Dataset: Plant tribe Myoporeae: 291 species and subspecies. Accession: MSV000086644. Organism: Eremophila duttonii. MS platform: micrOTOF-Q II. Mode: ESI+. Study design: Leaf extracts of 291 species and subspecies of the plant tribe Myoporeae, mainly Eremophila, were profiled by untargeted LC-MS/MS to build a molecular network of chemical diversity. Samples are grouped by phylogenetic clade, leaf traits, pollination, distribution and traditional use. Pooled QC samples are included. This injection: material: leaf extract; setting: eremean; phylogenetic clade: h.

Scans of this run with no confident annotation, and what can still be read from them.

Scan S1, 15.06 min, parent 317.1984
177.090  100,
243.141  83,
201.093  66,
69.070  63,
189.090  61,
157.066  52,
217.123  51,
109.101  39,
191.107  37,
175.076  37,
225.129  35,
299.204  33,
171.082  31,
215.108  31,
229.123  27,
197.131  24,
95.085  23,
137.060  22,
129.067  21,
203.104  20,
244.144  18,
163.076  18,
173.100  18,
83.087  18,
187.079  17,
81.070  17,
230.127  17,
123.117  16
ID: Likely calcium adduct ion: CaC11H32N3O3Na+.

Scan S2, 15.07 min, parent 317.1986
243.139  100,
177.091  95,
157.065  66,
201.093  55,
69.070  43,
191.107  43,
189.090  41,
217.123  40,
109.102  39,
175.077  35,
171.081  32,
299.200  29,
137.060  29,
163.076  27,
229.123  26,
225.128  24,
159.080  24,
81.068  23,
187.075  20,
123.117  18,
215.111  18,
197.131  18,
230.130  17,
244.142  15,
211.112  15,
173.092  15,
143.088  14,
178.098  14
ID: Likely calcium adduct ion: CaC11H32N3O3Na+.

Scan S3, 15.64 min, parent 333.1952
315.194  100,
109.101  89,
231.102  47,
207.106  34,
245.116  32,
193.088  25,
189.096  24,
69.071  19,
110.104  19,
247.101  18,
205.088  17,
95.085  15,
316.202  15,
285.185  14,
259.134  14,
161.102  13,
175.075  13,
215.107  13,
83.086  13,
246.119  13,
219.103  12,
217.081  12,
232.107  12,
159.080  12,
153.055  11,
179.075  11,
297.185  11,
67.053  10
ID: Best ion formula, uncertain: C20H27O4+. What was isolated is the M+2 isotope of that ion.

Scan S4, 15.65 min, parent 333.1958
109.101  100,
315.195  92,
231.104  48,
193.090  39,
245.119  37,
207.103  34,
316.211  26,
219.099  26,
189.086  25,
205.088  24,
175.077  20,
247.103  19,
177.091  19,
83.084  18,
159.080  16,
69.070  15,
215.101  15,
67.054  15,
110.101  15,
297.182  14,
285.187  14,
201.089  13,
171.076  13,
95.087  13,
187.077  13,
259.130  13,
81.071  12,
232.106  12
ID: Best ion formula, uncertain: C20H27O4+. What was isolated is the M+2 isotope of that ion.

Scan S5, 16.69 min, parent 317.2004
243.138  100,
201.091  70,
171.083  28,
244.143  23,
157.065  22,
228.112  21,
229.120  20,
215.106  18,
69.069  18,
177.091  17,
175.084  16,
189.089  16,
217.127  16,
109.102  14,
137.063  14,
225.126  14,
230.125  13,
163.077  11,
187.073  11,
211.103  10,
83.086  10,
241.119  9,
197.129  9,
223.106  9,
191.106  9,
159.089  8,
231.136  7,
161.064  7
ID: Likely calcium adduct ion: CaC15H33O4+.

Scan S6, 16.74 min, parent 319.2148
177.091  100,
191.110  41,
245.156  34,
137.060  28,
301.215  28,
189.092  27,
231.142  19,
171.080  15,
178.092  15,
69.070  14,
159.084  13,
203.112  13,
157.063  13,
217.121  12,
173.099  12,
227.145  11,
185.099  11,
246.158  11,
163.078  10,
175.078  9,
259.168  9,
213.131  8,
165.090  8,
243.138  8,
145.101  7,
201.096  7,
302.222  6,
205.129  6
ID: Likely calcium adduct ion: CaC13H33N3O3+.

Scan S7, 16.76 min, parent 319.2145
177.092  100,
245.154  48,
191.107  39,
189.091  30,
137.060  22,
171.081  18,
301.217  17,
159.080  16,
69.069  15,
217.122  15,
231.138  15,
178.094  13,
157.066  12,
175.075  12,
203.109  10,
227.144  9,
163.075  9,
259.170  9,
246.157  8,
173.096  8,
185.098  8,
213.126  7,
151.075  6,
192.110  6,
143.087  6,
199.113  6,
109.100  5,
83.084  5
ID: Likely calcium adduct ion: CaC13H33N3O3+.

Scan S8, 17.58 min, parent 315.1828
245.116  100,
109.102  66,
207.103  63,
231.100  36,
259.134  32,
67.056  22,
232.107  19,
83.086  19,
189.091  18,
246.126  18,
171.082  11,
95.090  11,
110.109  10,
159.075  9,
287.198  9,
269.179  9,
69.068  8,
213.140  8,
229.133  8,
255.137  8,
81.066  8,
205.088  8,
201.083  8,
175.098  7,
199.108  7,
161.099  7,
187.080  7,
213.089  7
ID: Likely metal adduct ion.

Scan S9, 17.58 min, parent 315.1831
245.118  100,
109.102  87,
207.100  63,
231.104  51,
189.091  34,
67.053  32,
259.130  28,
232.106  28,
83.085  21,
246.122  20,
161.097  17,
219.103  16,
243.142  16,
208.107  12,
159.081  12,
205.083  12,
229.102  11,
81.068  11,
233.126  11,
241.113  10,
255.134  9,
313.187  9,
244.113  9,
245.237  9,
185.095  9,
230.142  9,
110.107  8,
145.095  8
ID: Likely metal adduct ion.

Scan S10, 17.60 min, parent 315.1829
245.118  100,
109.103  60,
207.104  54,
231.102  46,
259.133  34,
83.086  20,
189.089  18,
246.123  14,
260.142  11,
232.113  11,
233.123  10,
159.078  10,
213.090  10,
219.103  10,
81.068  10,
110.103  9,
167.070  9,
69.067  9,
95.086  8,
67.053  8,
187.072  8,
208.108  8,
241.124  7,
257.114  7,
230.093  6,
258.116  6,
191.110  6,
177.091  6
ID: Likely metal adduct ion.

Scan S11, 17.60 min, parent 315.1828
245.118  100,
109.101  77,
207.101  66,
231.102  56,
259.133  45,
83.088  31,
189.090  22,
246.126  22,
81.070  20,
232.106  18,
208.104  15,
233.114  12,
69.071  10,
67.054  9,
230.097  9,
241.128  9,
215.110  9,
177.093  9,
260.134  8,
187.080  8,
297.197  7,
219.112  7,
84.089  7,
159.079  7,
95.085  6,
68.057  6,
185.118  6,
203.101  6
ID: Likely metal adduct ion.

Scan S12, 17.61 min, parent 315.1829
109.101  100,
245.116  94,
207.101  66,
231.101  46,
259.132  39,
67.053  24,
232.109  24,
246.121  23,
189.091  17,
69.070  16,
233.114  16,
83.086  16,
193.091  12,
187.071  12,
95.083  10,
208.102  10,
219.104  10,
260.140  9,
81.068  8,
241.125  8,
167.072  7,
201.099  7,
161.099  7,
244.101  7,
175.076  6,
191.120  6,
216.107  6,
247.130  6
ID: Likely metal adduct ion.

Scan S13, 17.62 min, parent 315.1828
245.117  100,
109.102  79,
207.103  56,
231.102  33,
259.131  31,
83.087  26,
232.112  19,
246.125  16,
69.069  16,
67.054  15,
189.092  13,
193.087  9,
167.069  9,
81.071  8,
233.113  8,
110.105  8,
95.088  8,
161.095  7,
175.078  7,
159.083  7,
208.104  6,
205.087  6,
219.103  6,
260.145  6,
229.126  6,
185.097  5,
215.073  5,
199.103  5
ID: Likely metal adduct ion.

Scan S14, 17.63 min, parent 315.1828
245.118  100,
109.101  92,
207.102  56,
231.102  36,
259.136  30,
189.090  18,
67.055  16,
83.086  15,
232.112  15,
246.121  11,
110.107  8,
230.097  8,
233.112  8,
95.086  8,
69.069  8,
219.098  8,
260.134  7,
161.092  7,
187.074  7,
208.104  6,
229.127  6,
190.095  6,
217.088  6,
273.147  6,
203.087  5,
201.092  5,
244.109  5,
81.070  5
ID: Likely metal adduct ion.

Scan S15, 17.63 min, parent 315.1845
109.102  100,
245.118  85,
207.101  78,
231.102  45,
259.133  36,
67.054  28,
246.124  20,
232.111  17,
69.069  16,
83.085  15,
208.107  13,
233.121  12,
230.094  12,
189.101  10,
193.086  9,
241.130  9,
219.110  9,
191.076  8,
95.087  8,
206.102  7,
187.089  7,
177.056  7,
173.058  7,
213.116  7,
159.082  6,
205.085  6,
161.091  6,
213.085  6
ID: Likely metal adduct ion.

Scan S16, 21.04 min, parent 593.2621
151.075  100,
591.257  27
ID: [M+H]+ of C31H36N4O8; best candidate, uncertain: COc1cc(CC(=O)NCC(=O)N(CCC(=O)O)Cc2ccc(OC)c(OC)c2)ccc1NC(=O)Nc1ccccc1C. This scan alone may not settle the call.
Fragment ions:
  m/z 151.075 C9H11O2+
Chance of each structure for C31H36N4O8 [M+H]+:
  COc1cc(CC(=O)NCC(=O)N(CCC(=O)O)Cc2ccc(OC)c(OC)c2)ccc1NC(=O)Nc1ccccc1C: 0.63
  something else: 0.37
